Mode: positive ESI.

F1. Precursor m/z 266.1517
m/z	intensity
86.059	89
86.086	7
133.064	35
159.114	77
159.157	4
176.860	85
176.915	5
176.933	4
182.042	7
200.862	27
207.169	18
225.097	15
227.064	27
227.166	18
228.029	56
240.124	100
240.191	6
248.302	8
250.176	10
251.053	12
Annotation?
Ion formula C13H25KNO2+; adduct and structure open. This ion alone may not settle the call. Some main peaks are unassigned, so the spectrum may be mixed. Retention 962 s.

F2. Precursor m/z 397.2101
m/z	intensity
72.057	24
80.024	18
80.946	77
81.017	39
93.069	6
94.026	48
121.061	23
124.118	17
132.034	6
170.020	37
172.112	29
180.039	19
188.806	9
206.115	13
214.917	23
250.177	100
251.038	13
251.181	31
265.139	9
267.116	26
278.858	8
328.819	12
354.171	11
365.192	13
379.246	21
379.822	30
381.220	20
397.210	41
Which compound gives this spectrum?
Not annotated. Retention 957 s.

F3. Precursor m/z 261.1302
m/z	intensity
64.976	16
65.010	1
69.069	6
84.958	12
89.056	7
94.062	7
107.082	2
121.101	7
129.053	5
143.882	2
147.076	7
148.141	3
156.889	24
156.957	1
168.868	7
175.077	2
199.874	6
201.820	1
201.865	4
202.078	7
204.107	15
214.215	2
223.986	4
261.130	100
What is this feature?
Unknown. Retention 943 s.

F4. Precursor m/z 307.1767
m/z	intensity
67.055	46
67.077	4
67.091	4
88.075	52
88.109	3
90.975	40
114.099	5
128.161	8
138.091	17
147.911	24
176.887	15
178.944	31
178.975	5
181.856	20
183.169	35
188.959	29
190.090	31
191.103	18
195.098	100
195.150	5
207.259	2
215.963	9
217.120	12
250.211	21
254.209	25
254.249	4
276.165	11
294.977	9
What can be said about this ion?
No confident match or formula. Retention 954 s.

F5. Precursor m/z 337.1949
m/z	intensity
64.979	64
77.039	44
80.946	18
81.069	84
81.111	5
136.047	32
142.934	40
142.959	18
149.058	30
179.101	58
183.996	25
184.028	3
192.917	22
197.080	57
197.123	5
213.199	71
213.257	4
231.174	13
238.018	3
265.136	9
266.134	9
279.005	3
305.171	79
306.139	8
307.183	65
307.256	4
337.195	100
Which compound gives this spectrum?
Neutral losses: CH2O to 307.183. Retention 957 s.

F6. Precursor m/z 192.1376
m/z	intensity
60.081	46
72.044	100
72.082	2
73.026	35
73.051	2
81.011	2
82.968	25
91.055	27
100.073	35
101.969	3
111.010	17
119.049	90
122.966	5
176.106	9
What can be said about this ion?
[M+H]+ of C12H17NO, probably DEET, CCN(CC)C(=O)c1cccc(C)c1. Likely class: Benzene and substituted derivatives. Estimated probability 0.87. Retention 948 s.
Fragment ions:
  176.106: C11H14NO+ loss of CH4
  119.049: C8H7O+ (piece *C(=O)c1cccc(C)c1)
  91.055: C7H7+ (piece *c1cccc(C)c1)
  72.044: C3H6NO+ loss of C9H12
  60.081: C3H10N+ loss of C9H8O
Structure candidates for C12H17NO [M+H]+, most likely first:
  DEET, CCN(CC)C(=O)c1cccc(C)c1 (87%)
  N,N-diethyl-4-methylbenzamide, CCN(CC)C(=O)c1ccc(C)cc1 (5%)
  none of these (8%)

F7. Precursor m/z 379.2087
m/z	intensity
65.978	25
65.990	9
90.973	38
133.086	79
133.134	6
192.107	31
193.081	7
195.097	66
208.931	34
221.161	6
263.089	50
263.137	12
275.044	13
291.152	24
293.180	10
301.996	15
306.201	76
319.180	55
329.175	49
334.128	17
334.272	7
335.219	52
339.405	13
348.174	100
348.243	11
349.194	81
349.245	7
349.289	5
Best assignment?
Neutral losses: CO2 to 335.219. Retention 954 s.

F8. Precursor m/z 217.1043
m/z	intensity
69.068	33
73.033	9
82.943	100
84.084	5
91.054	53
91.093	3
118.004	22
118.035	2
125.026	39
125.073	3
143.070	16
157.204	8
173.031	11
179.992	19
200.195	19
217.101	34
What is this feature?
Unknown. Retention 943 s.

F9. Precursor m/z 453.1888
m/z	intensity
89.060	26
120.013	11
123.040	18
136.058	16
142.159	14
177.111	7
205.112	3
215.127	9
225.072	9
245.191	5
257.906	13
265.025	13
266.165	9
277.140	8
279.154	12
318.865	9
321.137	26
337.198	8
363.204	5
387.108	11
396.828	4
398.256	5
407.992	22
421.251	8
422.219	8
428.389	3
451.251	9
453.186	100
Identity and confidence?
Best ion formula, uncertain: C24H30NaO7+. This scan alone may not settle the call. Retention 954 s.

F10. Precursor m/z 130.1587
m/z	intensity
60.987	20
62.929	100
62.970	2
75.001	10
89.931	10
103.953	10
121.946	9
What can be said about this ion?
Ion formula C8H20N+; adduct and structure open. This scan alone may not settle the call. Some main peaks are unassigned, so the spectrum may be mixed. Retention 945 s.

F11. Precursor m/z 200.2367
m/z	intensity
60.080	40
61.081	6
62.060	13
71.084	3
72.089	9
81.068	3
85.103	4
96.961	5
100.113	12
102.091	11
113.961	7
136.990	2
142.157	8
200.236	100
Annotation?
Ion formula C13H30N+; adduct and structure open. This scan alone may not settle the call. Retention 940 s.

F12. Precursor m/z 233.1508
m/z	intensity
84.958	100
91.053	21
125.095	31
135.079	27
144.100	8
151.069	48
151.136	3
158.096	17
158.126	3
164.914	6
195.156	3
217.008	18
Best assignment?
Best ion formula, uncertain: C13H22NaO2+. This ion alone may not settle the call. Some main peaks are unassigned, so the spectrum may be mixed. Retention 957 s.

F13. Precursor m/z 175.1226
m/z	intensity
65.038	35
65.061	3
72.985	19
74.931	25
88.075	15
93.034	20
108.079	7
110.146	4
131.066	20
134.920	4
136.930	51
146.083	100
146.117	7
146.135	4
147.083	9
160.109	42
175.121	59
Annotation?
No annotation. Retention 946 s.

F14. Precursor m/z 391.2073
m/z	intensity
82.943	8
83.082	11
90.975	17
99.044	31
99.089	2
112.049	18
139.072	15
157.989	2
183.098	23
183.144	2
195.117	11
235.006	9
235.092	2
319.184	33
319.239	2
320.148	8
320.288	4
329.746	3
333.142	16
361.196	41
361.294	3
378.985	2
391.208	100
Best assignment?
Neutral losses: CH2O to 361.196. Candidate ion formulas, none certain: C17H31N2O8+, score 0.23. Retention 949 s.

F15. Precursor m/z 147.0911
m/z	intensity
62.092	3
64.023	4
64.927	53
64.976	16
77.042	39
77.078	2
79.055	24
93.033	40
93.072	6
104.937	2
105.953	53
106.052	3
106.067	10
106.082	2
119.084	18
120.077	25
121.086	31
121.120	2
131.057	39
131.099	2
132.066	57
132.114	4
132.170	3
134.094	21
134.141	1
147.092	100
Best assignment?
Ion formula C9H11N2+; adduct and structure open. Some main peaks are unassigned, so the spectrum may be mixed. Retention 959 s.

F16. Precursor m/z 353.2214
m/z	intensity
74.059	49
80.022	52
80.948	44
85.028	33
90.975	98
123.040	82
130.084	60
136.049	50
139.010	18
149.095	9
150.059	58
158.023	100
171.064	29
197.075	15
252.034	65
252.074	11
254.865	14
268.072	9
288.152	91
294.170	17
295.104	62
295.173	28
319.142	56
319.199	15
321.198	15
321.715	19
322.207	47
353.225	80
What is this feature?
Not annotated. Retention 940 s.

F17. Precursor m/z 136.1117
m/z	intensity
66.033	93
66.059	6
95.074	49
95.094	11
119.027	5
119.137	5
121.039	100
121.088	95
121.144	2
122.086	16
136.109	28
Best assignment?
Ion formula C9H14N+; adduct and structure open. Estimated probability 0.95. Retention 956 s.
Fragment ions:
  121.088: C8H11N+•
  66.033: C4H4N+ loss of C5H10

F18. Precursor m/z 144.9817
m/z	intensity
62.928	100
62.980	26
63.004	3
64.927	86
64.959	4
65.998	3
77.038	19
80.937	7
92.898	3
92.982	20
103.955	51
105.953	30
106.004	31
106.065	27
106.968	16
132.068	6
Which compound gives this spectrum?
Reads as inorganic or metal-containing ion. Estimated probability 0.80. Retention 948 s.

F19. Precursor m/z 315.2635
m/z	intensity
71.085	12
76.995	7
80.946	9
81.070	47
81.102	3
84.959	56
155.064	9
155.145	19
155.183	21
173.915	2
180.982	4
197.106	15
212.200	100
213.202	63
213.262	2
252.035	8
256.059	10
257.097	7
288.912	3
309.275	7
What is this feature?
C17H35N2O3+; most likely C17H34N2O3 as [M+H]+. No structure assigned. Retention 941 s.

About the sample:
Organism or sample type: Homo sapiens
Acquired on: 6540 Q-TOF LC/MS
Time: 16 h
Treatment: IL-12/IL-18 plus anti-CD3/CD28
Material: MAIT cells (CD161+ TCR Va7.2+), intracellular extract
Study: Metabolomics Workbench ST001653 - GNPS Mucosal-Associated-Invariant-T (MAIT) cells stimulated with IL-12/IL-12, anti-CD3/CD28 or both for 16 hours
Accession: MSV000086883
